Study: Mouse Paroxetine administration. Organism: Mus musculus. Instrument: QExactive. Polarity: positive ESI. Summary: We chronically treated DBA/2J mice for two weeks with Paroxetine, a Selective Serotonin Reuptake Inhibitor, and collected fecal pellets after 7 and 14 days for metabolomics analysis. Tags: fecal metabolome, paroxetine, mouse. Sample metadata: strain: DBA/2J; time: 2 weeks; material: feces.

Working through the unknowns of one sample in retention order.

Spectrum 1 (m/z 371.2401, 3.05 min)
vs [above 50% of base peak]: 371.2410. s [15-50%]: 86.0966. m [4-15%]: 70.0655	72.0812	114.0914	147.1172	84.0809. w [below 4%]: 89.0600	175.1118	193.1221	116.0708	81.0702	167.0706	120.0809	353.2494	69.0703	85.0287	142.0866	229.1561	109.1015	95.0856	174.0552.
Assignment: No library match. No confident formula. By mass alone: 147.1172 C11H15+, 142.0866 C7H12NO2+, 116.0708 C5H10NO2+, 114.0914 C6H12NO+, 109.1015 C8H13+, 95.0856 C7H11+, 89.0600 C4H9O2+, 86.0966 C5H12N+, 85.0287 C4H5O2+, 84.0809 C5H10N+, 81.0702 C6H9+, 72.0812 C4H10N+, 70.0655 C4H8N+, 69.0703 C5H9+.

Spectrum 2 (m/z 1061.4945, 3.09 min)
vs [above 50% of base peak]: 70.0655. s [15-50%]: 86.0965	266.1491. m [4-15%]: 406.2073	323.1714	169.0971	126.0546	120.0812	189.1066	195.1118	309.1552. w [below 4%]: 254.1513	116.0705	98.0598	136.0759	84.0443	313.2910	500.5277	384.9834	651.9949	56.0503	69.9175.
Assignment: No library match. No confident formula. By mass alone: 86.0965 C5H12N+, 70.0655 C4H8N+.

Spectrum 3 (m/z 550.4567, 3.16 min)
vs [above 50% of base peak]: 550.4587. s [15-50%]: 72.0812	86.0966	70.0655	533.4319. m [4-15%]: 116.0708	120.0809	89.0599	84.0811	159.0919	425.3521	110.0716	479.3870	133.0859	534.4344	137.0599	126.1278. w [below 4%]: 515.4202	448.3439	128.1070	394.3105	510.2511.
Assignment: Ion formula probably C32H60N3O4+.
Fragment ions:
m/z 550.4587 precursor
m/z 533.4319 C32H57N2O4+ (loss of NH3)
m/z 515.4202 C32H55N2O3+ (loss of H2O + NH3)
m/z 448.3439 C27H46NO4+
m/z 159.0919 C10H11N2+
m/z 137.0599 C8H9O2+
m/z 128.1070 C7H14NO+
m/z 126.1278 C8H16N+
m/z 116.0708 C5H10NO2+
m/z 110.0716 C5H8N3+
m/z 86.0966 C5H12N+
m/z 84.0811 C5H10N+
m/z 72.0812 C4H10N+
m/z 70.0655 C4H8N+

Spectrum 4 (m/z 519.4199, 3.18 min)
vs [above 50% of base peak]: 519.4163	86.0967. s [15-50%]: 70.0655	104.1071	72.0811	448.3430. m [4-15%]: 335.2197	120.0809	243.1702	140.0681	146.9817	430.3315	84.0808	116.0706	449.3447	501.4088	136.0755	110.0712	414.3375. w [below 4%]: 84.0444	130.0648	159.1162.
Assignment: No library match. No confident formula. By mass alone: 116.0706 C5H10NO2+, 110.0712 C5H8N3+, 104.1071 C5H14NO+, 86.0967 C5H12N+, 84.0808 C5H10N+, 72.0811 C4H10N+, 70.0655 C4H8N+.

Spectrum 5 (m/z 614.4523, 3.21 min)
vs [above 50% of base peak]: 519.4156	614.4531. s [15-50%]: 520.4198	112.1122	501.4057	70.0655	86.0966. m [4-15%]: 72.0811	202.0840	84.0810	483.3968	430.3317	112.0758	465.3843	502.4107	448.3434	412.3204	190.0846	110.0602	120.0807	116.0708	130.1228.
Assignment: Ion formula probably C36H60N3O5+.
Fragment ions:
m/z 614.4531 precursor
m/z 519.4156 C31H55N2O4+ (loss of C5H5NO)
m/z 501.4057 C31H53N2O3+
m/z 483.3968 C31H51N2O2+
m/z 465.3843 C31H49N2O+
m/z 448.3434 C27H46NO4+
m/z 430.3317 C27H44NO3+
m/z 412.3204 C27H42NO2+
m/z 130.1228 C7H16NO+
m/z 116.0708 C5H10NO2+
m/z 112.1122 C7H14N+
m/z 112.0758 C6H10NO+
m/z 110.0602 C6H8NO+
m/z 86.0966 C5H12N+
m/z 84.0810 C5H10N+
m/z 72.0811 C4H10N+
m/z 70.0655 C4H8N+

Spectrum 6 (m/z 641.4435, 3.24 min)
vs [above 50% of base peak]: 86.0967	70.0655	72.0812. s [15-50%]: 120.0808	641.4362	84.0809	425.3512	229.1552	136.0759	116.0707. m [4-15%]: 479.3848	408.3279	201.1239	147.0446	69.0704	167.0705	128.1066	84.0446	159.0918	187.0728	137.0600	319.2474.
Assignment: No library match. No confident formula. By mass alone: 159.0918 C10H11N2+, 136.0759 C8H10NO+, 116.0707 C5H10NO2+, 86.0967 C5H12N+, 84.0809 C5H10N+, 84.0446 C4H6NO+, 72.0812 C4H10N+, 70.0655 C4H8N+, 69.0704 C5H9+.

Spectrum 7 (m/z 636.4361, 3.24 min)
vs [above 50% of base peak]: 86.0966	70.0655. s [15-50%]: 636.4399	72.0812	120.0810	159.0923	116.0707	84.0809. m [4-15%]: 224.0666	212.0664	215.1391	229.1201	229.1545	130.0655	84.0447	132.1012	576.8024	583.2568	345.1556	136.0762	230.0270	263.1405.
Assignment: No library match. No confident formula. By mass alone: 159.0923 C10H11N2+, 136.0762 C8H10NO+, 130.0655 C9H8N+, 116.0707 C5H10NO2+, 86.0966 C5H12N+, 84.0809 C5H10N+, 84.0447 C4H6NO+, 72.0812 C4H10N+, 70.0655 C4H8N+.

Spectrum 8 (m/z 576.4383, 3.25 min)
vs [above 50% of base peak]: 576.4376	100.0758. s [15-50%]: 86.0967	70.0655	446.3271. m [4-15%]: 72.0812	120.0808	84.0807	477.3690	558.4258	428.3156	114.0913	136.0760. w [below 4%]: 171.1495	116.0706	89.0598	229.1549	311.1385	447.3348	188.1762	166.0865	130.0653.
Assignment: Ion formula probably C33H58N3O5+.
Candidates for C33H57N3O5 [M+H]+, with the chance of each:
CC(=O)NCCCCNCCCNC(=O)CCC(C)C1CCC2C3C(O)CC4CC(O)CCC4(C)C3CC(=O)C12C (in silico) (0.12)
not listed (0.88)
Fragment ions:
m/z 576.4376 precursor
m/z 558.4258 C33H56N3O4+ (loss of H2O)
m/z 477.3690 C28H49N2O4+ (loss of C5H9NO)
m/z 446.3271 C27H44NO4+
m/z 428.3156 C27H42NO3+
m/z 311.1385 C18H19N2O3+
m/z 229.1549 C11H21N2O3+
m/z 188.1762 C9H22N3O+
m/z 171.1495 C9H19N2O+
m/z 136.0760 C8H10NO+
m/z 116.0706 C5H10NO2+
m/z 114.0913 C6H12NO+
m/z 100.0758 C5H10NO+
m/z 86.0967 C5H12N+
m/z 84.0807 C5H10N+
m/z 72.0812 C4H10N+
m/z 70.0655 C4H8N+

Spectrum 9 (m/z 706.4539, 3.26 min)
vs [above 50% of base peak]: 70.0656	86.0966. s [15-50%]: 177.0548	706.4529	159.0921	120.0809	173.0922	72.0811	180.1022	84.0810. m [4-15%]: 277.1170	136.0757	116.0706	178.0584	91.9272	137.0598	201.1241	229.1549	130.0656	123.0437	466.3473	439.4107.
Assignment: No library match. No confident formula. By mass alone: 173.0922 C7H13N2O3+, 159.0921 C10H11N2+, 130.0656 C9H8N+, 116.0706 C5H10NO2+, 86.0966 C5H12N+, 84.0810 C5H10N+, 72.0811 C4H10N+, 70.0656 C4H8N+.

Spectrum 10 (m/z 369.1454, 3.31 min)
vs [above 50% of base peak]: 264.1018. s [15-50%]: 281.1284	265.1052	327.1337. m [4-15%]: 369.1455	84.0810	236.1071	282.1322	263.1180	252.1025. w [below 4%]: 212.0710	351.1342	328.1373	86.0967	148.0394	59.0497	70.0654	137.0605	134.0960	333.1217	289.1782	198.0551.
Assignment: C20H21N2O5+; most likely C20H20N2O5 as [M+H]+. No structure assigned.
Candidates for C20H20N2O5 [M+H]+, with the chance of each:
CC(=O)NC(CCCCN1C(=O)c2cccc3cccc(c23)C1=O)C(=O)O (in silico) (0.15)
not listed (0.85)
Fragment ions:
m/z 369.1455 precursor
m/z 327.1337 C18H19N2O4+ (loss of C2H2O)
m/z 281.1284 C17H17N2O2+ (loss of C3H4O3)
m/z 264.1018 C17H14NO2+
m/z 263.1180 C17H15N2O+
m/z 252.1025 C16H14NO2+
m/z 236.1071 C16H14NO+
m/z 84.0810 C5H10N+

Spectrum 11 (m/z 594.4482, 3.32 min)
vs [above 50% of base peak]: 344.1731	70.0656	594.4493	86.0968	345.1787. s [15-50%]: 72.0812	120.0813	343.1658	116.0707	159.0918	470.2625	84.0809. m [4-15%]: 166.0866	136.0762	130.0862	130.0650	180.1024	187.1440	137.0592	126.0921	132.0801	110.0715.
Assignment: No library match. No confident formula. By mass alone: 159.0918 C10H11N2+, 136.0762 C8H10NO+, 132.0801 C9H10N+, 130.0650 C9H8N+, 126.0921 C7H12NO+, 116.0707 C5H10NO2+, 110.0715 C5H8N3+, 86.0968 C5H12N+, 84.0809 C5H10N+, 72.0812 C4H10N+, 70.0656 C4H8N+.

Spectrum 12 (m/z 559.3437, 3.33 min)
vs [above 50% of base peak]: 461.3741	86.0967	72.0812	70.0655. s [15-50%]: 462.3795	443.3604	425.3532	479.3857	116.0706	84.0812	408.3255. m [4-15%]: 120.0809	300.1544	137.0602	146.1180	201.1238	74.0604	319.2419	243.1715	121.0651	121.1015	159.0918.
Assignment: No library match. No confident formula. Precursor loses SO3 to 479.3857. By mass alone: 146.1180 C7H16NO2+, 116.0706 C5H10NO2+, 86.0967 C5H12N+, 84.0812 C5H10N+, 74.0604 C3H8NO+, 72.0812 C4H10N+, 70.0655 C4H8N+.

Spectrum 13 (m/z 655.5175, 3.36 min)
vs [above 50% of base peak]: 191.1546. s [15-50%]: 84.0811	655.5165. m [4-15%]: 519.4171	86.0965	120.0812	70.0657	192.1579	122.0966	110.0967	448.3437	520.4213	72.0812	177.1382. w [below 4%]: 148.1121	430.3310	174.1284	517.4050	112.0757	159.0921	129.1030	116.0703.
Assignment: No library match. No confident formula. By mass alone: 122.0966 C8H12N+, 110.0967 C7H12N+, 86.0965 C5H12N+, 84.0811 C5H10N+, 70.0657 C4H8N+.

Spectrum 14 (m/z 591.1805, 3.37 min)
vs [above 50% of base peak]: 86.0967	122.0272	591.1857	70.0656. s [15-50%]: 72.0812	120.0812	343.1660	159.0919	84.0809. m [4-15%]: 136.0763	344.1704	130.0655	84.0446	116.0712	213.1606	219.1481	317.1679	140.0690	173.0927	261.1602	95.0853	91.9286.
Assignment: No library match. No confident formula. By mass alone: 159.0919 C10H11N2+, 136.0763 C8H10NO+, 130.0655 C9H8N+, 116.0712 C5H10NO2+, 86.0967 C5H12N+, 84.0809 C5H10N+, 84.0446 C4H6NO+, 72.0812 C4H10N+, 70.0656 C4H8N+.

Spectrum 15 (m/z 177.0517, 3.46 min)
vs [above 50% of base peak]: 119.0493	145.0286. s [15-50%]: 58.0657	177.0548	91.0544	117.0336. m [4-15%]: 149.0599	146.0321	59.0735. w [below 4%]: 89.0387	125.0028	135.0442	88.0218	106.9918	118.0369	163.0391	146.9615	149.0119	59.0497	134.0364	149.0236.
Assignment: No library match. No confident formula. By mass alone: 91.0544 C7H7+.
